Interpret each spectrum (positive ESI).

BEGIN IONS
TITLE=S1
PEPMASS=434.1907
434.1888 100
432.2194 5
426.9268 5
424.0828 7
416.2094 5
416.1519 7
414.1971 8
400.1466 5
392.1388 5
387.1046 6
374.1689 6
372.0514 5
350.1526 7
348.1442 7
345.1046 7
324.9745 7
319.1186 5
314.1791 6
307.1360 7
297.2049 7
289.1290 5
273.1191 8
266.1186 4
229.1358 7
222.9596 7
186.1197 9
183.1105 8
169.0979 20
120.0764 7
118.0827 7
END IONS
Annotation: Tentative composition C25H28N3O2S+. This scan alone may not settle the call. Observed at 0.9 min.

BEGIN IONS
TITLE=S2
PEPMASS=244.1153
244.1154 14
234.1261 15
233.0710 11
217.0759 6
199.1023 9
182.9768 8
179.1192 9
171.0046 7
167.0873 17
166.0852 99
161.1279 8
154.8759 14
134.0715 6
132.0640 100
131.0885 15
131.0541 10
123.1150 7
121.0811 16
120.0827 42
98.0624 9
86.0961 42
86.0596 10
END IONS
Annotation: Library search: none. No formula scored well. Fragments with one fitting formula: 86.0961 C5H12N+, 86.0596 C4H8NO+. Possible markers: 86.0961 (leucine or isoleucine immonium). Observed at 0.9 min.

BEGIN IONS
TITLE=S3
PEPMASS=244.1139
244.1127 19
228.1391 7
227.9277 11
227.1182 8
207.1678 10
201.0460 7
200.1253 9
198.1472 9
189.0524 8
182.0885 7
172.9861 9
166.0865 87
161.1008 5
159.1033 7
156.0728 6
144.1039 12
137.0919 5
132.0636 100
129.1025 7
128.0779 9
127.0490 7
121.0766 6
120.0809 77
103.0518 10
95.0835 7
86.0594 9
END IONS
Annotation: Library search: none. No formula scored well. Fragments with one fitting formula: 120.0809 C8H10N+, 86.0594 C4H8NO+. Possible markers: 120.0809 (phenylalanine immonium). Observed at 1.0 min.

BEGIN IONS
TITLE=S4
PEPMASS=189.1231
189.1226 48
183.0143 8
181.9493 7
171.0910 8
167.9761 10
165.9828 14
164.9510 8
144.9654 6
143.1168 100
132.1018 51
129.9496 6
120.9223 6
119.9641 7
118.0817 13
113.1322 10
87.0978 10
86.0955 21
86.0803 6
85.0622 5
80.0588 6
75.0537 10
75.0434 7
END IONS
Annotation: Ion C8H17N2O3+, likely [M+H]+ of C8H16N2O3; structure open. Likely class: Carboxylic acids and derivatives. This scan alone may not settle the call. Observed at 1.2 min.
Fragment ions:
75.0434 C3H7O2+
86.0955 C5H12N+
132.1018 C6H14NO2+ (loss of C2H3NO)
143.1168 C7H15N2O+ (loss of CH2O2)
189.1226 C8H17N2O3+ (precursor)
Chance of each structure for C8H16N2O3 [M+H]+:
Gly-Ile, CCC(C)C(NC(=O)CN)C(=O)O, p=0.15
something else, p=0.85

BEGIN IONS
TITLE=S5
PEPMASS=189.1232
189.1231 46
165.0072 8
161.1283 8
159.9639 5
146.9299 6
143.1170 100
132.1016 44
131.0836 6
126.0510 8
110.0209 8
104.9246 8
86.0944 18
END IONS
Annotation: [M+H]+ of C8H16N2O3; probably Gly-Leu, CC(C)CC(NC(=O)CN)C(=O)O or a near isomer. Likely class: Carboxylic acids and derivatives. This scan alone may not settle the call. Observed at 1.2 min.
Fragment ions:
132.1016 C6H14NO2+ (loss of C2H3NO)
143.1170 C7H15N2O+ (loss of CH2O2)
161.1283 C7H17N2O2+ (loss of CO)
189.1231 C8H17N2O3+ (precursor)
Chance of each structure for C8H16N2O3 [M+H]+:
Gly-Leu, CC(C)CC(NC(=O)CN)C(=O)O, p=0.76
Gly-Ile, CCC(C)C(NC(=O)CN)C(=O)O, p=0.03
something else, p=0.21

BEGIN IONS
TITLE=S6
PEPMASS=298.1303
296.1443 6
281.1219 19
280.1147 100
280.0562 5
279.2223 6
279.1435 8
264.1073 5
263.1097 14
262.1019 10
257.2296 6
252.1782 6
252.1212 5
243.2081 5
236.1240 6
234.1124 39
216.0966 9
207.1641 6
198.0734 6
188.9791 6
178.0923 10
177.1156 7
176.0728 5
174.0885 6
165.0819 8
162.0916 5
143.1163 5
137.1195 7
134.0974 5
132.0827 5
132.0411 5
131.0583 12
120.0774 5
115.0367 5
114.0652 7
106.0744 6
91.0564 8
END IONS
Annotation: Tentative composition C14H20NO6+. This scan alone may not settle the call. Much of the strong signal is not assigned to this ion. Observed at 1.2 min.

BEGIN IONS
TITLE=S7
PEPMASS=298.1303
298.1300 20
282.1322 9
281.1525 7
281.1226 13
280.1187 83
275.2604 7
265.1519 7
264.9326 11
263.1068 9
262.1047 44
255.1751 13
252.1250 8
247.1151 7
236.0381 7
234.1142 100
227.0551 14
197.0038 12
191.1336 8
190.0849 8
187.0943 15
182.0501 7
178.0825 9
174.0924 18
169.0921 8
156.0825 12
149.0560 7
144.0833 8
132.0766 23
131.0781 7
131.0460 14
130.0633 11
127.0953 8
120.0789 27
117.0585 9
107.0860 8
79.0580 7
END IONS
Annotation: Tentative composition C14H20NO6+. This scan alone may not settle the call. Observed at 1.3 min.

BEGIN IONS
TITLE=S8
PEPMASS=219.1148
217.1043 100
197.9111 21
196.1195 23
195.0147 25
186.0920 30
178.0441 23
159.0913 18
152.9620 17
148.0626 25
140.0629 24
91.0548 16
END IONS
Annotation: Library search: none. No formula scored well. Fragments with one fitting formula: 91.0548 C7H7+. Possible markers: 91.0548 (benzyl or tropylium). Observed at 1.6 min.

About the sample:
Sample origin: Homo sapiens
Instrument: maXis
Preparation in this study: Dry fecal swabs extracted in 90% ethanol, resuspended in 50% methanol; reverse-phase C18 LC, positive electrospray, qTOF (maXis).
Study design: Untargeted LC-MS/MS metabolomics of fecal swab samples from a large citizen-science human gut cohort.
Material: feces
Extract: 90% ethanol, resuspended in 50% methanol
Dataset: AmericanGut3K dataset
